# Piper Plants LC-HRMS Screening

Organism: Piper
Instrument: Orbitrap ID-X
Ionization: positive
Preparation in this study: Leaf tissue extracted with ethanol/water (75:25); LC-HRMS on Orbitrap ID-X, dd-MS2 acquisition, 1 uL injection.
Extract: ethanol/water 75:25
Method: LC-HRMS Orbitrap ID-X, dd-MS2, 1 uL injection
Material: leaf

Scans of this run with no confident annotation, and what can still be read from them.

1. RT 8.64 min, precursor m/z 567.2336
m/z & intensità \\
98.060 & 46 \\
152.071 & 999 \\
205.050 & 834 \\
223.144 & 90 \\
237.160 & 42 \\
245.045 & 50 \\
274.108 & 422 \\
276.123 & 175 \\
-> Tentative formulas, best first: C30H35N2O9+ (96% of fragment height). By mass alone: 152.071 C8H10NO2+.

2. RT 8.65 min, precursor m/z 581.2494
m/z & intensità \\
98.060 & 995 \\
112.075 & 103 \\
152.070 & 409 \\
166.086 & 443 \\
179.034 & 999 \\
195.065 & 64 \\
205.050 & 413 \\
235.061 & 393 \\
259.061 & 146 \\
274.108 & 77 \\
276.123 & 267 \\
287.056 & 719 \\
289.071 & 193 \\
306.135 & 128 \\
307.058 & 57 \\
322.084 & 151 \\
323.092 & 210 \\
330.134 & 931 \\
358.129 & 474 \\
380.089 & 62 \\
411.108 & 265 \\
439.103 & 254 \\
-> Tentatively COc1cc2c(cc1C1C(C(=O)N3CCCC3)C(c3cc4c(c(OC)c3OC)OCO4)C1C(=O)N1CCCC1)OCO2 or a related isomer (C31H36N2O9, [M+H]+). Likely class: Benzodioxoles.
Peak assignments: 439.103 C23H19O9+; 411.108 C22H19O8+; 358.129 C19H20NO6+; 330.134 C18H20NO5+; 323.092 C19H15O5+; 322.084 C19H14O5+•; 306.135 C19H18N2O2+•; 289.071 C15H13O6+; 287.056 C15H11O6+; 276.123 C15H18NO4+; 274.108 C15H16NO4+; 259.061 C14H11O5+; 235.061 C12H11O5+; 205.050 C11H9O4+; 195.065 C10H11O4+; 179.034 C9H7O4+; 166.086 C9H12NO2+; 152.070 C8H10NO2+; 112.075 C6H10NO+; 98.060 C5H8NO+
Structure candidates for C31H36N2O9 [M+H]+, most likely first: 0.39 COc1cc2c(cc1C1C(C(=O)N3CCCC3)C(c3cc4c(c(OC)c3OC)OCO4)C1C(=O)N1CCCC1)OCO2; 0.61 none of these

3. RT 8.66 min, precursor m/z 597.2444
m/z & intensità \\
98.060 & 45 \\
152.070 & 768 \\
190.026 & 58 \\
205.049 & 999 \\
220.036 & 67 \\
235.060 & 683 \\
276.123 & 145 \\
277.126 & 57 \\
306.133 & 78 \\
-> Tentative formulas, best first: C31H37N2O10+ (92% of fragment height). By mass alone: 152.070 C8H10NO2+.

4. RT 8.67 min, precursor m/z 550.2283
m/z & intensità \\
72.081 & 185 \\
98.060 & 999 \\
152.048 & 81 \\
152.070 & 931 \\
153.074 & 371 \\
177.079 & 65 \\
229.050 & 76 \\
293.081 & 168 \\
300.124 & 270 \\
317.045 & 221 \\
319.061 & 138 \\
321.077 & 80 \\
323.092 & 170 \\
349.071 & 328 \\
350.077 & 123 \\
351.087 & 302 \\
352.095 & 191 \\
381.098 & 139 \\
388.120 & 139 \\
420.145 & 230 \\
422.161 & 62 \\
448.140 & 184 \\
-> By mass alone: 152.070 C8H10NO2+, 98.060 C5H8NO+, 72.081 C4H10N+.

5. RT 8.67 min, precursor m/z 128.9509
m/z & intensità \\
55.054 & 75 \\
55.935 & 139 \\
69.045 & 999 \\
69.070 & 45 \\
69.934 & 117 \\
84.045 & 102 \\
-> Tentative composition C2H3Cl2O2+. This spectrum alone may not be enough to confirm it. Much of the strong signal is not assigned to this ion.

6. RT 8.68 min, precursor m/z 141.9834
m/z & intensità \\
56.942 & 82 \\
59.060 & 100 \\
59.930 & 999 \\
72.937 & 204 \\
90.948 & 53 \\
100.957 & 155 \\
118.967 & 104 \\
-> Likely inorganic or metal-containing ion.

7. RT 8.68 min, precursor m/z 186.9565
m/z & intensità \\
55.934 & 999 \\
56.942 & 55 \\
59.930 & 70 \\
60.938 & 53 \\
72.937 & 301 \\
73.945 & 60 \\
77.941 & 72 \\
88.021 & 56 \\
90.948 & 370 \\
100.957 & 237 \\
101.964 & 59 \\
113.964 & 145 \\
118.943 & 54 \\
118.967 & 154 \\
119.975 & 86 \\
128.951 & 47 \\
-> Likely inorganic or metal-containing ion.

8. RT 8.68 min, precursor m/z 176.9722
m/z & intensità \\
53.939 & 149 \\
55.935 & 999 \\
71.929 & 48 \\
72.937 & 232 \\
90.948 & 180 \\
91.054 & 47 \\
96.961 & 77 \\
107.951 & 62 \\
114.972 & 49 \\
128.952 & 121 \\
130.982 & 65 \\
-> Likely inorganic or metal-containing ion.

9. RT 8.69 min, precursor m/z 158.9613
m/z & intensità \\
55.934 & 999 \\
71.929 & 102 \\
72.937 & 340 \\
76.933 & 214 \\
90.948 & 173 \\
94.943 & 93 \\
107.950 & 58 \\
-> Likely inorganic or metal-containing ion.

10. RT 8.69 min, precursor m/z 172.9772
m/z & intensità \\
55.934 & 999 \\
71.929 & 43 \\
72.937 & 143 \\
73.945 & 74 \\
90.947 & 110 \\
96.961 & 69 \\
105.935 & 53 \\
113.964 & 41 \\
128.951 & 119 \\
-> Likely inorganic or metal-containing ion.

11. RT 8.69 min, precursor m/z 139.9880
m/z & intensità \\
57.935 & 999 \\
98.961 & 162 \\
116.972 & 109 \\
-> Likely inorganic or metal-containing ion.

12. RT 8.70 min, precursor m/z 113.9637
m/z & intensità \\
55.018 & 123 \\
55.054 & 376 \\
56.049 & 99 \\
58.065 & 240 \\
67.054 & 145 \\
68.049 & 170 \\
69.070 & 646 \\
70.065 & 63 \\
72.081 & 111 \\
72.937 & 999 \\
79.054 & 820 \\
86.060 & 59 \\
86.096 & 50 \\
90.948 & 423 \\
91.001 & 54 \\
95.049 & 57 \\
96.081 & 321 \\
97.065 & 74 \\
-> Unknown.

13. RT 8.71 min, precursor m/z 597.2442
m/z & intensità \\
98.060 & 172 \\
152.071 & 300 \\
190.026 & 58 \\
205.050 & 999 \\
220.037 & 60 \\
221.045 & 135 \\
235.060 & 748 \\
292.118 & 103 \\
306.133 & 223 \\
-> Tentative formulas, best first: C31H37N2O10+ (100% of fragment height). By mass alone: 152.071 C8H10NO2+, 98.060 C5H8NO+.

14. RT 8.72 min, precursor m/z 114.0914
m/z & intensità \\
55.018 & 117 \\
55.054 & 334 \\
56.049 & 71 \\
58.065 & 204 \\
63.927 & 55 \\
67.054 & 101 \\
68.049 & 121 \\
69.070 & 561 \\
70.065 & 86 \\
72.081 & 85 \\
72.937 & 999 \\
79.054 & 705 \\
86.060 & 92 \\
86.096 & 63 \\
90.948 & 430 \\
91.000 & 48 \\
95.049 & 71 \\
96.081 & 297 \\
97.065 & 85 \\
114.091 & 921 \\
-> C6H12NO+; most likely C6H11NO as [M+H]+. No structure assigned.
Peak assignments: 114.091 C6H12NO+ (precursor); 97.065 C6H9O+ (loss of NH3); 96.081 C6H10N+ (loss of H2O); 86.096 C5H12N+ (loss of CO); 86.060 C4H8NO+ (loss of C2H4); 79.054 C6H7+ (loss of H2O + NH3); 72.081 C4H10N+ (loss of C2H2O); 70.065 C4H8N+ (loss of C2H4O); 69.070 C5H9+ (loss of CH3NO); 68.049 C4H6N+ (loss of C2H6O); 67.054 C5H7+ (loss of CH5NO); 58.065 C3H8N+ (loss of C3H4O); 56.049 C3H6N+ (loss of C3H6O); 55.054 C4H7+ (loss of C2H5NO); 55.018 C3H3O+ (loss of C3H9N)
Structure candidates, most likely first: 0.12 Caprolactam, OC1=NCCCCC1 as [M+H]+; 0.04 Aminocaproic acid, NCCCCCC(=O)O as [M+H-H2O]+; 0.04 Leucine, CC(C)CC(N)C(=O)O as [M+H-H2O]+; 0.03 3-iminohexan-2-one, CCCC(=N)C(C)=O as [M+H]+; 0.77 none of these

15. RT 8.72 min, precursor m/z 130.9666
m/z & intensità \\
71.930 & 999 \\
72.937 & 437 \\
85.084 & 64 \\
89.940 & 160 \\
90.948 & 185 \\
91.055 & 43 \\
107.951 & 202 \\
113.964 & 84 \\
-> Likely inorganic or metal-containing ion.
